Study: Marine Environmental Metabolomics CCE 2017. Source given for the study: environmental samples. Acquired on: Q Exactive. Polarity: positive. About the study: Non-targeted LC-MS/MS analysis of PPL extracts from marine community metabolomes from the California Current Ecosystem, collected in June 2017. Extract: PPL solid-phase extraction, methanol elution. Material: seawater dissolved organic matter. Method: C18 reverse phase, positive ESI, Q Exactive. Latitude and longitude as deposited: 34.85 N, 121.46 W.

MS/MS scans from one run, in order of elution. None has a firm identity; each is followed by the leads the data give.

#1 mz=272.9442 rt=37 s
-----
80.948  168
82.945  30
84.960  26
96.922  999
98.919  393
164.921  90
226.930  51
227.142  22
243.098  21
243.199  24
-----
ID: Reads as inorganic or metal-containing ion. (p = 0.80)

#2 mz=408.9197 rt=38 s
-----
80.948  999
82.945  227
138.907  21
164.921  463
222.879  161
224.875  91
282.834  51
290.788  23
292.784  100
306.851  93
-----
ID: Reads as inorganic or metal-containing ion. (p = 0.80)

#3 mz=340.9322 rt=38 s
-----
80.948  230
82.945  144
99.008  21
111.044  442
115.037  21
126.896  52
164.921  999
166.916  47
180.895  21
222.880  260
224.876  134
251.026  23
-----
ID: Reads as inorganic or metal-containing ion. (p = 0.80)

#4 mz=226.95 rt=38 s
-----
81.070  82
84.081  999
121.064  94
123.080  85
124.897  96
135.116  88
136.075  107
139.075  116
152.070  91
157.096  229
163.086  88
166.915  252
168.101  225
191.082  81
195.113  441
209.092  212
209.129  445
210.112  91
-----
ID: Reads as inorganic or metal-containing ion. A better scan would help confirm this. (p = 0.78)

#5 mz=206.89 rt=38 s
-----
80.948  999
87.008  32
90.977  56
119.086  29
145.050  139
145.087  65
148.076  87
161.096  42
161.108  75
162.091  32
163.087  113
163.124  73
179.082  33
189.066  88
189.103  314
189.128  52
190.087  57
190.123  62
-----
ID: No annotation.

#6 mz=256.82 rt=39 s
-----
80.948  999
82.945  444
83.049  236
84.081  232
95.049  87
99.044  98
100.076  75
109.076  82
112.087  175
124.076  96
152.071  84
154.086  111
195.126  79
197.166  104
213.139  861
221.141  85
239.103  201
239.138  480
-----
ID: Reads as inorganic or metal-containing ion. A better scan would help confirm this. (p = 0.77)

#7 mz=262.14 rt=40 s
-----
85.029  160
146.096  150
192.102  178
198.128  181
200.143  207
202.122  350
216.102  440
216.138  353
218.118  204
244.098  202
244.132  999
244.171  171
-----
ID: Fragments with one fitting formula: 85.029 C4H5O2+.

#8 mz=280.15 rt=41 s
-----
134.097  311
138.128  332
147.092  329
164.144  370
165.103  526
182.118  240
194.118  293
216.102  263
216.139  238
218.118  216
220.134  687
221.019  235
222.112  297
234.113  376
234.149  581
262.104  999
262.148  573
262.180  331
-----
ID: Fragments with one fitting formula: 165.103 C9H13N2O+.

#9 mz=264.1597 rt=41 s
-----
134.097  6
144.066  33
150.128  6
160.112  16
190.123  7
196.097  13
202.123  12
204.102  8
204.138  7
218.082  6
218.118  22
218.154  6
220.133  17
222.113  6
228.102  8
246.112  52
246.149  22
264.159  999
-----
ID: Fragments with one fitting formula: 160.112 C11H14N+, 150.128 C10H16N+, 144.066 C6H10NO3+, 134.097 C9H12N+.

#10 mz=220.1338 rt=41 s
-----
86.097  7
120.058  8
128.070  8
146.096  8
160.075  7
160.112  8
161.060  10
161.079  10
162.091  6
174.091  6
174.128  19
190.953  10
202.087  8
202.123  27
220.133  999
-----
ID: Fragments with one fitting formula: 174.128 C12H16N+, 160.112 C11H14N+, 146.096 C10H12N+, 86.097 C5H12N+. Often a marker: 86.097 (leucine or isoleucine immonium); isomers are possible.

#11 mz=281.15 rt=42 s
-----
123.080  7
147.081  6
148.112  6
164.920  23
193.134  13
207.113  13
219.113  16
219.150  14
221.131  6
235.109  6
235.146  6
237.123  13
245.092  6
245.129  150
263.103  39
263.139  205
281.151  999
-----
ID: No annotation.

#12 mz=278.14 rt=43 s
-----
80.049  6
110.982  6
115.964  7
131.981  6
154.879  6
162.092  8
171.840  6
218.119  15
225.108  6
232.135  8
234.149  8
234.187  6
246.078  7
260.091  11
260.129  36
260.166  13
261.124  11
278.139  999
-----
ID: Fragments with one fitting formula: 80.049 C5H6N+.

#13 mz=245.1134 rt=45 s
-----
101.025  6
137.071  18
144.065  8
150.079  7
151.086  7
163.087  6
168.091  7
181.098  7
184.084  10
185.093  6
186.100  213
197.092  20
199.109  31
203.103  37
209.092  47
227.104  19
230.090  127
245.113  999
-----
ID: Fragments with one fitting formula: 137.071 C7H9N2O+.

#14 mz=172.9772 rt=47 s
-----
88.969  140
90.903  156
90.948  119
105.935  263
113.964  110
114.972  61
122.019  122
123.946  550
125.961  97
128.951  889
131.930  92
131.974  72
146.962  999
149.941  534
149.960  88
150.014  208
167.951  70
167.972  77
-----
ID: Reads as inorganic or metal-containing ion. (p = 0.80)

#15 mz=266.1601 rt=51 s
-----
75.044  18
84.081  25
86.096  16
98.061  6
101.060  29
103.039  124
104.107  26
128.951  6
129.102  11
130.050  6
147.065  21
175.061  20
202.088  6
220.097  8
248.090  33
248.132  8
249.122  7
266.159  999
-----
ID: Fragments with one fitting formula: 104.107 C5H14NO+, 103.039 C4H7O3+, 101.060 C5H9O2+, 86.096 C5H12N+, 84.081 C5H10N+, 75.044 C3H7O2+. Often a marker: 104.107 (choline), 84.081 (lysine or pipecolate immonium); isomers are possible.

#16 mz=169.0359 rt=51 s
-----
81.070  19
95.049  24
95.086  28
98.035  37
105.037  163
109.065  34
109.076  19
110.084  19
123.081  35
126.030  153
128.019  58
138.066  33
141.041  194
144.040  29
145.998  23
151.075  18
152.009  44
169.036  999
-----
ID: Fragments with one fitting formula: 98.035 C3H4N3O+, 95.049 C6H7O+.

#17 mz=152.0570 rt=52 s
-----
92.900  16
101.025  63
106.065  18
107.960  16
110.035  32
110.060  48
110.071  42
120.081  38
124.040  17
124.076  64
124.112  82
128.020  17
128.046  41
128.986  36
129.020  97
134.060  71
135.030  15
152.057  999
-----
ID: Fragments with one fitting formula: 135.030 C5H3N4O+, 124.040 C6H6NO2+, 110.060 C6H8NO+, 110.035 C4H4N3O+, 106.065 C7H8N+.

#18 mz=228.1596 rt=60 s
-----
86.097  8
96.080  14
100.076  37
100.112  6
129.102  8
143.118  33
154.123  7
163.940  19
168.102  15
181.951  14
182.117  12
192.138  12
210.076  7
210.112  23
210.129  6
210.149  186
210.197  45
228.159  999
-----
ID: Fragments with one fitting formula: 168.102 C9H14NO2+, 100.076 C5H10NO+, 96.080 C6H10N+.

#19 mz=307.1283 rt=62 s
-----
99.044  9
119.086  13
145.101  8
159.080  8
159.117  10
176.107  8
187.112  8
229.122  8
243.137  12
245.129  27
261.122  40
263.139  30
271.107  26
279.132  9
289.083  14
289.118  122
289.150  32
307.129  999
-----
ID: Fragments with one fitting formula: 119.086 C9H11+.

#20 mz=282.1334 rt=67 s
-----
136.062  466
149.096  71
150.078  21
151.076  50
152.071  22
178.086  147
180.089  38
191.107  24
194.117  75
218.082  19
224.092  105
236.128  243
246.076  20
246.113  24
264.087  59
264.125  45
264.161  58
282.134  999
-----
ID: Fragments with one fitting formula: 149.096 C10H13O+, 136.062 C5H6N5+. Often a marker: 136.062 (protonated adenine); isomers are possible.

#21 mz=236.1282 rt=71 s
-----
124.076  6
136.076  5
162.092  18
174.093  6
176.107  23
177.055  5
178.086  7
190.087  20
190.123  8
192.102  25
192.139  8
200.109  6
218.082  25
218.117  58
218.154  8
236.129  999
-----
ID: Fragments with one fitting formula: 136.076 C8H10NO+, 124.076 C7H10NO+.

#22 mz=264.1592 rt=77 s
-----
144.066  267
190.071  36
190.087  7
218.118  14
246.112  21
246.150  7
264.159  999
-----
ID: Fragments with one fitting formula: 144.066 C6H10NO3+.

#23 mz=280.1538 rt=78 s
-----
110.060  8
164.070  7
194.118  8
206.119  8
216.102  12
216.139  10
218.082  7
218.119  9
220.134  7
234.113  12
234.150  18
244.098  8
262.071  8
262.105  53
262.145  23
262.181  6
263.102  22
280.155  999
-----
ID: No confident match or formula.

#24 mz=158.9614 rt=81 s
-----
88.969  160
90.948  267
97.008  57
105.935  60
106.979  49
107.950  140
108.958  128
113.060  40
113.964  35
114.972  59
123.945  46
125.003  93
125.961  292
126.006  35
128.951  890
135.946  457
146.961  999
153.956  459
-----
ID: Reads as inorganic or metal-containing ion. (p = 0.80)

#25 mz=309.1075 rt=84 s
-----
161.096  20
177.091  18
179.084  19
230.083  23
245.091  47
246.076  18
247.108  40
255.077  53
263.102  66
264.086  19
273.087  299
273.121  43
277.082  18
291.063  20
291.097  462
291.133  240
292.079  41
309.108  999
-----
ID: Not annotated.
